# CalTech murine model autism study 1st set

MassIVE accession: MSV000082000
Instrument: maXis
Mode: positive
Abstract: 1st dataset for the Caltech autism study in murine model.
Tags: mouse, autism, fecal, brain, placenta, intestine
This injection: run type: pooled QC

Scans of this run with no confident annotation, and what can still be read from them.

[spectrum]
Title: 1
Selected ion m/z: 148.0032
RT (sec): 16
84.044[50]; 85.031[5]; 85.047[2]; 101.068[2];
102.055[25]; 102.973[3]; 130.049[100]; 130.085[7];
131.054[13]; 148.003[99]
Best ion formula, uncertain: C2H7NNaO3S+.

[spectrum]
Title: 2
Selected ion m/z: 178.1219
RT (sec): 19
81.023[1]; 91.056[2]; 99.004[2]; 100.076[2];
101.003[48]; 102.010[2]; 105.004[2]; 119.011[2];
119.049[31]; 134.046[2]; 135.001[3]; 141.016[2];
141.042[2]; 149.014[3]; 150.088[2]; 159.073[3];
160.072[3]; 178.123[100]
Losses from the precursor: C3H9N to 119.049. Composition C11H16NO+; not identified further. A better scan would help confirm this.

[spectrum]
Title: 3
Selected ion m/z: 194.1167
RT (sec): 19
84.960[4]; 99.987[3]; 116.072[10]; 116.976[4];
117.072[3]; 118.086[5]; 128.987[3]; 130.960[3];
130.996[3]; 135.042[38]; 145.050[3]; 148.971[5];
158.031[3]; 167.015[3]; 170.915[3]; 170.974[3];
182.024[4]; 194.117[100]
Losses from the precursor: C3H9N to 135.042. Likely formula C11H15NO2 ([M+H]+, ion C11H16NO2+).

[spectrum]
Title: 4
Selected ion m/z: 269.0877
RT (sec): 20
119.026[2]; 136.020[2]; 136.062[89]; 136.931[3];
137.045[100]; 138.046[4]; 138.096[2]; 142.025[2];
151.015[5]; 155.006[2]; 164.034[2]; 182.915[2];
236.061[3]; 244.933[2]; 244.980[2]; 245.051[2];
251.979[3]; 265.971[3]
Losses from the precursor: C5H8O4 to 137.045. [M+H]+ of C10H12N4O5, probably Inosine, O=c1nc[nH]c2c1ncn2C1OC(CO)C(O)C1O. Class: Purine nucleosides. (p = 0.88).
Possible structures for C10H12N4O5 [M+H]+ (probability): Inosine, O=c1nc[nH]c2c1ncn2C1OC(CO)C(O)C1O 0.88; something else 0.12

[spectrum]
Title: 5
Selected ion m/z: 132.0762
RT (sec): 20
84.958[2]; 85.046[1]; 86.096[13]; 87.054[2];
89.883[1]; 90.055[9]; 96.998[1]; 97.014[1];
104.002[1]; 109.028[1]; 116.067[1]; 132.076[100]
Losses from the precursor: CH3NO to 87.054. Composition C4H10N3O2+; not identified further.

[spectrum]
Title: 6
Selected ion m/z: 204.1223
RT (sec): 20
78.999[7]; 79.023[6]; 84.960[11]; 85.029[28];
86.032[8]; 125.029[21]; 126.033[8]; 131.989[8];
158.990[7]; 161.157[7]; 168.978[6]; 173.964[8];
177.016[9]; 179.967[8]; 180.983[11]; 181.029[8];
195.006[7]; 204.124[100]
Best ion formula, uncertain: C9H18NO4+.

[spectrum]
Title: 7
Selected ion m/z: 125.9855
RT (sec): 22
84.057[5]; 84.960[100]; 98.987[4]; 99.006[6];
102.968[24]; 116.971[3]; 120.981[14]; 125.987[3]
Likely calcium adduct ion: CaC3H4NO2+. (p = 0.65)

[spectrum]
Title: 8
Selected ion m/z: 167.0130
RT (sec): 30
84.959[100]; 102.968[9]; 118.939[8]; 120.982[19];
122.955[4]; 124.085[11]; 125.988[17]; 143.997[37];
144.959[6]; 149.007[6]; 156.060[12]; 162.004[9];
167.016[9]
Reads as inorganic or metal-containing ion. (p = 0.80)

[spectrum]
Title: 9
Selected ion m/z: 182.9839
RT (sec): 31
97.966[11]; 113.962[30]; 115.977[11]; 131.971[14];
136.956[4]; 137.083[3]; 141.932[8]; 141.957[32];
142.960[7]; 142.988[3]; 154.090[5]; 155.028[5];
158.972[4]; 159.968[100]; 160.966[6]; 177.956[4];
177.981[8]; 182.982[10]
Reads as inorganic or metal-containing ion. (p = 0.80)

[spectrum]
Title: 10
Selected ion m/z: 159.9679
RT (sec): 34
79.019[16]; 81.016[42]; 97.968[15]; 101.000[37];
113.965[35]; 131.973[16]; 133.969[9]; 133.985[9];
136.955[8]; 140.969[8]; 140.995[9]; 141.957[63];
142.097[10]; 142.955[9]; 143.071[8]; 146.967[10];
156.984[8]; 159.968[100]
Losses from the precursor: H2O to 141.957, CO to 131.973. No confident formula. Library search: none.

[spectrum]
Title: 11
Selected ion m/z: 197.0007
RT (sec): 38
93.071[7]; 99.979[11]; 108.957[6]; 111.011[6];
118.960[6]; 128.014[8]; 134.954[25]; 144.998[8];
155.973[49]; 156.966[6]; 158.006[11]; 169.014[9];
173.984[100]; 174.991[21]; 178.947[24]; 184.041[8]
Reads as inorganic or metal-containing ion. A better scan would help confirm this. (p = 0.78)

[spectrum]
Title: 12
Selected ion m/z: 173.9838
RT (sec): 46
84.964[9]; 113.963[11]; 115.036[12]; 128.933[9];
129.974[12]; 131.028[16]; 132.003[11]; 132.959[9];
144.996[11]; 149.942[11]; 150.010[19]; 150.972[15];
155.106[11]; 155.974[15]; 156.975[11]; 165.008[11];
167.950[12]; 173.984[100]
Reads as inorganic or metal-containing ion. A better scan would help confirm this. (p = 0.76)

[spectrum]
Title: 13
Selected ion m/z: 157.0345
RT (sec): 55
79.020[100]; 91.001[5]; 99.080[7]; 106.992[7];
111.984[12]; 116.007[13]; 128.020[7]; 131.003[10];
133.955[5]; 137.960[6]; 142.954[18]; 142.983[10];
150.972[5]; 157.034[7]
Composition C4H13O2S2+; not identified further. A better scan would help confirm this. (p = 0.95)

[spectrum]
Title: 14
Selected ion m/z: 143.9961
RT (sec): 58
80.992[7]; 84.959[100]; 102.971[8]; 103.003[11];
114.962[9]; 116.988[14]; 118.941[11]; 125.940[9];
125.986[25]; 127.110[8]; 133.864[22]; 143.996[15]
Reads as inorganic or metal-containing ion. (p = 0.80)

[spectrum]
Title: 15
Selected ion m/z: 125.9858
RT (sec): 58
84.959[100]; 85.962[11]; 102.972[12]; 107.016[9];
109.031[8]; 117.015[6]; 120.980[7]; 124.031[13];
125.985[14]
Reads as inorganic or metal-containing ion. (p = 0.80)
